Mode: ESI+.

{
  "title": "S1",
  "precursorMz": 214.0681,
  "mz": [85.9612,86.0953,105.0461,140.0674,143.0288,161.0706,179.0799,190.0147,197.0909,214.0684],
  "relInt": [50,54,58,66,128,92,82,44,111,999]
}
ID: Composition C7H13NNaO5+; not identified further. Another ion of the same compound would help confirm this. Retention time: 0.7 min.

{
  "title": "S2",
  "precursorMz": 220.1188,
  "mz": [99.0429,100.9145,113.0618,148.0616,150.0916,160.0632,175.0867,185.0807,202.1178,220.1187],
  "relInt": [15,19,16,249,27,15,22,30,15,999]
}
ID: Ion formula probably C10H14N5O+. (p = 0.68). Retention time: 0.8 min.
Candidates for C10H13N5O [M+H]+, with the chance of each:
Zeatin, CC(=CCNc1nc[nH]c2ncnc1-2)CO, p=0.26
none of these, p=0.74

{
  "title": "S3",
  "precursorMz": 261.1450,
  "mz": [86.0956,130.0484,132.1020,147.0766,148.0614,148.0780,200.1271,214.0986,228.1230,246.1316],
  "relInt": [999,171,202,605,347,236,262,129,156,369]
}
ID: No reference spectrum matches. No formula scored well. Mass differences fit C5H7NO3 to 132.1020. By mass alone: 148.0614 C6H6N5+, 132.1020 C6H14NO2+, 86.0956 C5H12N+. Often a marker: 86.0956 (leucine or isoleucine immonium); isomers are possible. Retention time: 0.7 min.

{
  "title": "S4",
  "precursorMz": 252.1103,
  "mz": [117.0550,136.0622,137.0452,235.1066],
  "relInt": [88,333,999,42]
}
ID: [M+H]+ of C10H13N5O3; a weak lead is Deoxyadenosine, Nc1ncnc2c1ncn2C1CC(O)C(CO)O1 or something close to it. (p = 0.54). Retention time: 0.8 min.
Candidates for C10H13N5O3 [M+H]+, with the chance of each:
cordycepin, Nc1ncnc2c1ncn2C1OC(CO)CC1O, p=0.28
Deoxyadenosine, Nc1ncnc2c1ncn2C1CC(O)C(CO)O1, p=0.07
5'-deoxyadenosine, CC1OC(n2cnc3c(N)ncnc32)C(O)C1O, p=0.05
none of these, p=0.60

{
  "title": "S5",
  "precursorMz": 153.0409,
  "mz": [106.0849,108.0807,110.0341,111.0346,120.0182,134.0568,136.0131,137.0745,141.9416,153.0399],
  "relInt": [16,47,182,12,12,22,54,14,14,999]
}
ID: Ion C5H5N4O2+, likely [M+H]+ of C5H4N4O2; structure open. (p = 0.90). Retention time: 0.5 min.
Candidates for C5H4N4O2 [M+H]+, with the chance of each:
Oxypurinol, O=c1nc2[nH][nH]cc-2c(=O)[nH]1, p=0.19
none of these, p=0.81

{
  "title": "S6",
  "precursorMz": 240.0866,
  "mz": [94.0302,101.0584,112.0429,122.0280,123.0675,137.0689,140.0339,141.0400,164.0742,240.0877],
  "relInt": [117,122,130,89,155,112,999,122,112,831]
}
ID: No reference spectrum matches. Formula candidates: C11H14NO5+ (score 0.47, explains 29%). By mass alone: 140.0339 C6H6NO3+. Retention time: 0.8 min.

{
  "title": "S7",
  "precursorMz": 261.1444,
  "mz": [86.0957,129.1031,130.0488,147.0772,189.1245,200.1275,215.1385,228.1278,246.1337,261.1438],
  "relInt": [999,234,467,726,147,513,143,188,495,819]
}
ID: Ion C11H21N2O5+, likely [M+H]+ of C11H20N2O5; structure open. Retention time: 0.7 min.

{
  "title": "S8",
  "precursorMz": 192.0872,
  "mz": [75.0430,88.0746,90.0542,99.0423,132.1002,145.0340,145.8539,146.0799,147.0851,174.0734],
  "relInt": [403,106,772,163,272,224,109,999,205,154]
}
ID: Ion C7H14NO5+, likely [M+H]+ of C7H13NO5; structure open. Class: Carboxylic acids and derivatives. A better scan would help confirm this. (p = 0.92). Retention time: 0.6 min.
Candidates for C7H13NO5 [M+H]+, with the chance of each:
CC(NC(=O)C(O)C(C)O)C(=O)O (in silico), p=0.11
none of these, p=0.89

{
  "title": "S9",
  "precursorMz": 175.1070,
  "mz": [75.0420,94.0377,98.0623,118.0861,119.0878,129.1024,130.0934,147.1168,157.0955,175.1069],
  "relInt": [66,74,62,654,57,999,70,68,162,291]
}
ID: Ion C7H15N2O3+, likely [M+H]+ of C7H14N2O3; structure open. A better scan would help confirm this. (p = 0.75). Retention time: 0.6 min.
Candidates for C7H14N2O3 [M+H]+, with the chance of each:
Gly-Val, CC(C)C(NC(=O)CN)C(=O)O, p=0.26
none of these, p=0.74

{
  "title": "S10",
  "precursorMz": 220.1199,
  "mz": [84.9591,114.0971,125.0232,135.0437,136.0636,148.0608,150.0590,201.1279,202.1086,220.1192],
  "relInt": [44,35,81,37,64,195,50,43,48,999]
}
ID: Ion formula probably C10H14N5O+. A better scan would help confirm this. Retention time: 0.7 min.

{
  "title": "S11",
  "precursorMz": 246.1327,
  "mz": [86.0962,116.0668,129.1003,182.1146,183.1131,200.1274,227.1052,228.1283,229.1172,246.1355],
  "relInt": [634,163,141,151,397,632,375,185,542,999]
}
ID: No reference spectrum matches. No formula scored well. Mass differences fit CH2O2 to 200.1274. By mass alone: 86.0962 C5H12N+. Often a marker: 86.0962 (leucine or isoleucine immonium); isomers are possible. Retention time: 0.7 min.

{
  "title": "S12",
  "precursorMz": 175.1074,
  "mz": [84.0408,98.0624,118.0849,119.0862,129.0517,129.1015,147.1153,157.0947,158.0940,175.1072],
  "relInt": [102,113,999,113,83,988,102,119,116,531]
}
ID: Ion formula probably C7H15N2O3+. A better scan would help confirm this. Retention time: 0.6 min.

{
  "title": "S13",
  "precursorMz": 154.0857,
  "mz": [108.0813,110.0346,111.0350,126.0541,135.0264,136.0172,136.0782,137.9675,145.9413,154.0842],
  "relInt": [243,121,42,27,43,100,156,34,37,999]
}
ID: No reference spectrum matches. No formula scored well. Mass differences fit C2H4 to 126.0541, CH2O2 to 108.0813. By mass alone: 110.0346 C4H4N3O+, 108.0813 C7H10N+. Retention time: 0.6 min.

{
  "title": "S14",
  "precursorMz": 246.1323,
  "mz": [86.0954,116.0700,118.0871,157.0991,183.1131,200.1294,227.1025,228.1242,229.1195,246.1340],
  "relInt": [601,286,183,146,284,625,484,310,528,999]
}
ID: Composition C11H20NO5+; not identified further. A better scan would help confirm this. Retention time: 0.7 min.

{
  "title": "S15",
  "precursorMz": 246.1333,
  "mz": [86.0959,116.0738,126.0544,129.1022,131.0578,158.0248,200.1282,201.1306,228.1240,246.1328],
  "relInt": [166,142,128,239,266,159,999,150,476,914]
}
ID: Composition C11H20NO5+; not identified further. Possibly formed in the source. Retention time: 0.8 min.

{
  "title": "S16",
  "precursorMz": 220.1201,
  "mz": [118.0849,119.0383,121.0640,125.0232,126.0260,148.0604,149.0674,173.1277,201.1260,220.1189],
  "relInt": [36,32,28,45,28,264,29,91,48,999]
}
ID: Ion formula probably C10H14N5O+. A better scan would help confirm this. Retention time: 0.7 min.

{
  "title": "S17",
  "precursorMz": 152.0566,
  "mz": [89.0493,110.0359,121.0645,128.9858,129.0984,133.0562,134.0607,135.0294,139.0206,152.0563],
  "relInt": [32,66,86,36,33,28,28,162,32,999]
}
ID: Composition C5H6N5O+; not identified further. Retention time: 0.8 min.

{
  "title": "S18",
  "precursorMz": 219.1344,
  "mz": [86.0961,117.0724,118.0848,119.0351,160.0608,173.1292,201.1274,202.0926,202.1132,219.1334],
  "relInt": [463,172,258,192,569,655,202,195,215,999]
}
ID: Ion formula probably C9H19N2O4+. A better scan would help confirm this. Retention time: 0.6 min.

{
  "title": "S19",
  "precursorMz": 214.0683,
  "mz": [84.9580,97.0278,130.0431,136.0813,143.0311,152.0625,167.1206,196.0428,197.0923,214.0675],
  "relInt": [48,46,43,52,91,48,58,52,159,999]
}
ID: Composition C7H13NNaO5+; not identified further. Another ion of the same compound would help confirm this. Retention time: 0.7 min.

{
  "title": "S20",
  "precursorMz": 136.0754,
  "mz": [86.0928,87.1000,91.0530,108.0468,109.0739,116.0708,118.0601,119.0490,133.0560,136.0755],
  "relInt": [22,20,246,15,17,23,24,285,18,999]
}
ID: Composition C8H10NO+; not identified further. A better scan would help confirm this. (p = 0.98). Retention time: 0.5 min.

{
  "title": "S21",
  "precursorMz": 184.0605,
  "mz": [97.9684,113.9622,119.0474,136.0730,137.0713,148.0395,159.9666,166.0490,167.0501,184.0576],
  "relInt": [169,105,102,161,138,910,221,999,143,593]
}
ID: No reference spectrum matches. Formula candidates: C8H10NO4+ (score 0.87, explains 29%). The first would be C8H9NO4 as [M+H]+. Under C8H10NO4+: assigned ions: 166.0490 C8H8NO3+, 148.0395 C8H6NO2+. Mass differences fit H2O to 166.0490, 2 H2O to 148.0395. Retention time: 0.7 min.

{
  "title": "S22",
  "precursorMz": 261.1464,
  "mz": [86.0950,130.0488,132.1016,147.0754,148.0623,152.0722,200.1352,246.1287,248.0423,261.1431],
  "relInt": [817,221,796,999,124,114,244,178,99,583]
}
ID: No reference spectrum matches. No formula scored well. Retention time: 0.7 min.

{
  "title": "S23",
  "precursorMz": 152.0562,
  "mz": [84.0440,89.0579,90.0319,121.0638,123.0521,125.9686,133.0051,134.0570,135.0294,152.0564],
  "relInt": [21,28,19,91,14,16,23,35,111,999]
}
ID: Ion formula probably C5H6N5O+. Retention time: 0.7 min.

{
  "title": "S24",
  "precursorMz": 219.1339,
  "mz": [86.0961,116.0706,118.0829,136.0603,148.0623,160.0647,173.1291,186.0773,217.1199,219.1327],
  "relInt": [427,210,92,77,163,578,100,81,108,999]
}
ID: Fragments: 136.0603 C4H10NO4+, 116.0706 C5H10NO2+, 86.0961 C5H12N+. Ion C9H19N2O4+, likely [M+H]+ of C9H18N2O4; structure open. Retention time: 0.6 min.

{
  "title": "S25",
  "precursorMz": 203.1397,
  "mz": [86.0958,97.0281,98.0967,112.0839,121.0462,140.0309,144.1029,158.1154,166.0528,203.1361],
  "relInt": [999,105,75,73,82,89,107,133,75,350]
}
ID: Ion C9H19N2O3+, likely [M+H]+ of C9H18N2O3; structure open. A better scan would help confirm this. (p = 0.71). Retention time: 0.8 min.

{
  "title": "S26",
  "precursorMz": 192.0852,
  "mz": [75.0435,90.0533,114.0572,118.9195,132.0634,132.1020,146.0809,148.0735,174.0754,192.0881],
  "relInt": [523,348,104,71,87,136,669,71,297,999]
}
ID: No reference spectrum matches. No formula scored well. Mass differences fit H2O to 174.0754, C2H4O2 to 132.0634. By mass alone: 146.0809 C6H12NO3+, 132.1020 C6H14NO2+, 75.0435 C3H7O2+. Retention time: 0.6 min.

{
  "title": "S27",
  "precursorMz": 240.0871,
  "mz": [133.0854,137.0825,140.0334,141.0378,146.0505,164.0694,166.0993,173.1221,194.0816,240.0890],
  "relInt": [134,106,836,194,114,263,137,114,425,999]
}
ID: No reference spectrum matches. No formula scored well. Mass differences fit CH2O2 to 194.0816. By mass alone: 140.0334 C6H6NO3+. Retention time: 0.7 min.

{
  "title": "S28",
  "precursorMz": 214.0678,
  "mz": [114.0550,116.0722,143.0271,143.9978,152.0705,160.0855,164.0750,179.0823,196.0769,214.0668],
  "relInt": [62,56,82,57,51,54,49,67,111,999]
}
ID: Composition C7H13NNaO5+; not identified further. Another ion of the same compound would help confirm this. Retention time: 0.6 min.

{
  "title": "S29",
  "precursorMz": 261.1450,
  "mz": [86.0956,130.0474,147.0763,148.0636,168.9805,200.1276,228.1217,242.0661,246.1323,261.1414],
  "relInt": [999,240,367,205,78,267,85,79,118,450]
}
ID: Ion C11H21N2O5+, likely [M+H]+ of C11H20N2O5; structure open. Class: Carboxylic acids and derivatives. (p = 0.72). Retention time: 0.7 min.

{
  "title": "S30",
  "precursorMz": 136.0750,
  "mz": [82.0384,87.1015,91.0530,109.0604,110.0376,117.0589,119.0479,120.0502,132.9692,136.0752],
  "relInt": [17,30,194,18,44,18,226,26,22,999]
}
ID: Composition C8H10NO+; not identified further. A better scan would help confirm this. Retention time: 0.5 min.

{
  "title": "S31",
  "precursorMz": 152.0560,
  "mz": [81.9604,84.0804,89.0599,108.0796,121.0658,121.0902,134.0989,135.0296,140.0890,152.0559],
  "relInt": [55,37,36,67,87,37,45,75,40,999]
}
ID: Composition C5H6N5O+; not identified further. A better scan would help confirm this. Retention time: 0.7 min.

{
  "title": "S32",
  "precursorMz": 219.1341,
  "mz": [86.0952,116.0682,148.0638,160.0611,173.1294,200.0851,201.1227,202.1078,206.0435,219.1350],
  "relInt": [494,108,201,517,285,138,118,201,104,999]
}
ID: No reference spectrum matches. No formula scored well. Mass differences fit NH3 to 202.1078, H2O to 201.1227, CH2O2 to 173.1294, C3H9N to 160.0611. Retention time: 0.6 min.

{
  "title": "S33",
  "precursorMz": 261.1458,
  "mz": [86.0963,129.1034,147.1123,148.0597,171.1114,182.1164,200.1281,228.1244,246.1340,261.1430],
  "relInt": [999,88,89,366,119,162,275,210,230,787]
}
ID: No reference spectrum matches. No formula scored well. By mass alone: 147.1123 C6H15N2O2+, 86.0963 C5H12N+. Often a marker: 86.0963 (leucine or isoleucine immonium); isomers are possible. Retention time: 0.8 min.

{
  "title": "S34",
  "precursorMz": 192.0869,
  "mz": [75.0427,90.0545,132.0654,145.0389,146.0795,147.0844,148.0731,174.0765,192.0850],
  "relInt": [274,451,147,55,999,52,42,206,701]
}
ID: Ion formula probably C7H14NO5+. Another ion of the same compound would help confirm this. Retention time: 0.6 min.

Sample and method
Sample origin: Homo sapiens
MS platform: maXis impact HD
Study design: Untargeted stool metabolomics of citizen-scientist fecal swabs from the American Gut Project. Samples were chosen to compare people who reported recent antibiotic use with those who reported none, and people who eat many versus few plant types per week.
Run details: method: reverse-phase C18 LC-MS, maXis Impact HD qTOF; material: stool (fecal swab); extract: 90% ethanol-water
Dataset: American Gut Phase 1 - Metabolomics
